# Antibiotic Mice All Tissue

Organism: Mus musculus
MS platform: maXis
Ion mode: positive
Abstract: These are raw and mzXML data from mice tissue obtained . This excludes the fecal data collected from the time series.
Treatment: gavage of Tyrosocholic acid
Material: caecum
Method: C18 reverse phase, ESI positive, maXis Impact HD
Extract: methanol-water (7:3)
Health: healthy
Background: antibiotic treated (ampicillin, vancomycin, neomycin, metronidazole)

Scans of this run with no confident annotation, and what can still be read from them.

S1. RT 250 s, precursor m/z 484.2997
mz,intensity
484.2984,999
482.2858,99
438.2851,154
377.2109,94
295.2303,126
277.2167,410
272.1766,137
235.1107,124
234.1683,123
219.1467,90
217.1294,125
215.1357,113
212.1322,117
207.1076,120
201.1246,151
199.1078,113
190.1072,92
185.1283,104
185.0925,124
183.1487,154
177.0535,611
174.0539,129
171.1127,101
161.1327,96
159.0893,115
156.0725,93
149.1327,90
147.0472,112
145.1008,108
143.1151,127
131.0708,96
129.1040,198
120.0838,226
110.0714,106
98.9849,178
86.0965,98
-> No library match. No confident formula. Low-mass fragments fit 161.1327 C12H17+, 149.1327 C11H17+, 145.1008 C11H13+, 86.0965 C5H12N+.

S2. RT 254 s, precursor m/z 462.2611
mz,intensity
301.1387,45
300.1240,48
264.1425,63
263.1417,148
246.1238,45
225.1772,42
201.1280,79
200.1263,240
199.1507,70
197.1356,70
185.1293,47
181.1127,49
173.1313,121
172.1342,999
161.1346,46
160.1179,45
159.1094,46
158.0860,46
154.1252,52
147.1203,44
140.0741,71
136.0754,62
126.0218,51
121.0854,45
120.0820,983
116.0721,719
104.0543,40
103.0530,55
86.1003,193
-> Best ion formula, uncertain: C24H36N3O6+.

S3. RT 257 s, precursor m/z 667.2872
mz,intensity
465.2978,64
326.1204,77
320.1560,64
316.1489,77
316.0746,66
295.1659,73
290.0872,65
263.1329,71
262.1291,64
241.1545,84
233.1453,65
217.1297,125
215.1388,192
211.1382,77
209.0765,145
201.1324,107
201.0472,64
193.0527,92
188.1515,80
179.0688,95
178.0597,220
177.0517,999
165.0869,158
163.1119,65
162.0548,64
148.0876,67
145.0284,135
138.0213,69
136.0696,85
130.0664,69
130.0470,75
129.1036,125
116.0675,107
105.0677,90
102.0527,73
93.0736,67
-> Best ion formula, uncertain: C35H43N2O11+. This scan alone may not settle the call.

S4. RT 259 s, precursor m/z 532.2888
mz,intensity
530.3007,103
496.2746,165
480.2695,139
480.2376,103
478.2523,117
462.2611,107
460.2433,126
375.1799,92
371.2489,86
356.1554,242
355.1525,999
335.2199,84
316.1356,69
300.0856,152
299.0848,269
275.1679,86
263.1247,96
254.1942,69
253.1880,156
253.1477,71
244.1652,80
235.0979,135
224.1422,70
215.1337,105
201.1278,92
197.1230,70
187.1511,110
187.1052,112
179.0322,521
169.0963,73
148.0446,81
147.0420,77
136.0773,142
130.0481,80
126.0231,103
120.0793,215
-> Best ion formula, uncertain: C26H46NO8S+. This scan alone may not settle the call.

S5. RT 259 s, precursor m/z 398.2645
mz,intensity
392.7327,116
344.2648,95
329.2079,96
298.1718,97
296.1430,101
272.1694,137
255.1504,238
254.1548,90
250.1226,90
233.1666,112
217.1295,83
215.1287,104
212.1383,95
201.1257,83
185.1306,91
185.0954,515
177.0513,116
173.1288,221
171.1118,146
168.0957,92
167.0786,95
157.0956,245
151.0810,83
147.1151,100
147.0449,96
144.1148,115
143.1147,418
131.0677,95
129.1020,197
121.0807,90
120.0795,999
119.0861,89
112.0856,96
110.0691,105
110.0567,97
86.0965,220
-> Best ion formula, uncertain: C21H32N7O+. Estimated probability 0.70.
Structure candidates for C21H31N7O [M+H]+, most likely first: CCC(Nc1nc(NCc2cnc(C)cc2C)c2ncn(C(C)C)c2n1)C(C)O, p=0.47 | something else, p=0.53

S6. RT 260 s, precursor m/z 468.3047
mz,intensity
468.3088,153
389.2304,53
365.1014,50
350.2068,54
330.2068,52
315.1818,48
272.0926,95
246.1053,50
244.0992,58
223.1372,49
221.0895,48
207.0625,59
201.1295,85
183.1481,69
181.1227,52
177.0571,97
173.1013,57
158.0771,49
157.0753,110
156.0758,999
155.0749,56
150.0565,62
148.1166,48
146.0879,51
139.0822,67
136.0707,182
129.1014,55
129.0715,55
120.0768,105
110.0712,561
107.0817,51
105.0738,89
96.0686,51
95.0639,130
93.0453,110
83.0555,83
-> Ion C24H42N3O6+, likely [M+H]+ of C24H41N3O6; structure open. This scan alone may not settle the call. Estimated probability 0.71.

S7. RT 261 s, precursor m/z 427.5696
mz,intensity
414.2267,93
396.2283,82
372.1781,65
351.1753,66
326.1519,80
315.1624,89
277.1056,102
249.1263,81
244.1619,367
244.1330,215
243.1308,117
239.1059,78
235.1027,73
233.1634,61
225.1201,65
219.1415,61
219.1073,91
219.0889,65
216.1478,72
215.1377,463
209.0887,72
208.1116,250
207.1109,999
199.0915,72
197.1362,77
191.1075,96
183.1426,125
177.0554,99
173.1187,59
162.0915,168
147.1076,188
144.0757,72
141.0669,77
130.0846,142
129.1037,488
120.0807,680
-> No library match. No confident formula. Low-mass fragments fit 144.0757 C5H10N3O2+.

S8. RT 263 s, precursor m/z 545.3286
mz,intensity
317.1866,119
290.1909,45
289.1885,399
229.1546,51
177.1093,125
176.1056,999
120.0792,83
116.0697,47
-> Ion C29H45N4O6+, likely [M+H]+ of C29H44N4O6; structure open. Estimated probability 0.76.

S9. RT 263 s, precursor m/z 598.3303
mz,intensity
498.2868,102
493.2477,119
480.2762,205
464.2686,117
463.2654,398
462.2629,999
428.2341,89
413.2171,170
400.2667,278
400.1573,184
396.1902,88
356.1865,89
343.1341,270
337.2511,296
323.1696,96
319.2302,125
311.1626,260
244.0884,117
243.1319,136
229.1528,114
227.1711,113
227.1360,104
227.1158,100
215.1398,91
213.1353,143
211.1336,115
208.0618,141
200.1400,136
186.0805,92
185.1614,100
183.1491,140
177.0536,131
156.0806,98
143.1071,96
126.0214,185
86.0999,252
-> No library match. No confident formula. Low-mass fragments fit 156.0806 C11H10N+, 143.1071 C8H15O2+.

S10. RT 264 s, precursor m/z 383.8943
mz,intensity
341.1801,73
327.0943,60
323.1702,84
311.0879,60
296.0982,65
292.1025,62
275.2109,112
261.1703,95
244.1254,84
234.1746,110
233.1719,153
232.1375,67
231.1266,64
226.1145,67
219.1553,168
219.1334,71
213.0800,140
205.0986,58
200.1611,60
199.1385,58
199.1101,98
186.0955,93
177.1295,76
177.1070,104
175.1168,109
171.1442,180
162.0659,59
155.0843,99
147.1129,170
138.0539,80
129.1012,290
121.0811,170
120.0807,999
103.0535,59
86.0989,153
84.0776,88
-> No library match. No confident formula. Low-mass fragments fit 103.0535 C8H7+.

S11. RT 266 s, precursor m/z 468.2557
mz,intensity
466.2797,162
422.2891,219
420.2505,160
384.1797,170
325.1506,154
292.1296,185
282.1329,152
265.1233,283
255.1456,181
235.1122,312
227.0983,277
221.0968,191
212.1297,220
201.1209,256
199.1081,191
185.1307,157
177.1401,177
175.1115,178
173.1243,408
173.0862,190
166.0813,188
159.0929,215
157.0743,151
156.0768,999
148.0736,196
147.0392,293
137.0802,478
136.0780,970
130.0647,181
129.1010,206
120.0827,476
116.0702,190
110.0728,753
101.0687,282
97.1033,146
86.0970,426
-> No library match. No confident formula. Precursor loses CH4S to 420.2505. Low-mass fragments fit 130.0647 C9H8N+, 116.0702 C5H10NO2+, 86.0970 C5H12N+.

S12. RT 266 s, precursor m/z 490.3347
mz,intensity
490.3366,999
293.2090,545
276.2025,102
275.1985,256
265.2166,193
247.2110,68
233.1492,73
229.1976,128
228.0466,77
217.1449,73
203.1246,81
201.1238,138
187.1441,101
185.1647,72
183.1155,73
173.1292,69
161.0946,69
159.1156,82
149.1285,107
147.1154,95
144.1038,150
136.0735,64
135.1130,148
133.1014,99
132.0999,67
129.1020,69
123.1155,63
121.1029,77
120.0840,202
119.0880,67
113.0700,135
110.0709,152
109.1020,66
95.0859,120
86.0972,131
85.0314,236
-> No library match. No confident formula. Low-mass fragments fit 133.1014 C10H13+, 109.1020 C8H13+, 95.0859 C7H11+, 86.0972 C5H12N+.

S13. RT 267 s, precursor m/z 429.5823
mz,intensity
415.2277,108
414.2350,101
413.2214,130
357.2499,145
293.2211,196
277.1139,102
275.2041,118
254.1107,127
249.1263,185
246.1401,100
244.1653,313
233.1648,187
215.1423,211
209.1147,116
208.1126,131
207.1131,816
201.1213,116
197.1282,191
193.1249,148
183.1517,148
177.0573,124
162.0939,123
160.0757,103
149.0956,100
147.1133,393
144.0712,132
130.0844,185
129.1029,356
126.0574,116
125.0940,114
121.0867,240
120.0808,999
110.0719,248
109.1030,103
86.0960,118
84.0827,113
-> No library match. No confident formula. Low-mass fragments fit 129.1029 C6H13N2O+, 86.0960 C5H12N+.

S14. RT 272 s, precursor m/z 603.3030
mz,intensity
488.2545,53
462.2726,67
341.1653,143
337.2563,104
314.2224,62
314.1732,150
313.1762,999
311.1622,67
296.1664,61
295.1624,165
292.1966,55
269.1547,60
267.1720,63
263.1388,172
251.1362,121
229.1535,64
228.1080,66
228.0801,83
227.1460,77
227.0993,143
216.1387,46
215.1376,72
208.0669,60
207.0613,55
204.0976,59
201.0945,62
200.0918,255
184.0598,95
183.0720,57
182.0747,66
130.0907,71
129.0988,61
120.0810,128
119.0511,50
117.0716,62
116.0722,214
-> Ion C30H43N4O9+, likely [M+H]+ of C30H42N4O9; structure open. Estimated probability 0.87.

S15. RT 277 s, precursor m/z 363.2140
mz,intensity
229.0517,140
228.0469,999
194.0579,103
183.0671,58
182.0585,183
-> Best ion formula, uncertain: C21H31O5+. This scan alone may not settle the call. Much of the strong signal is not assigned to this ion.
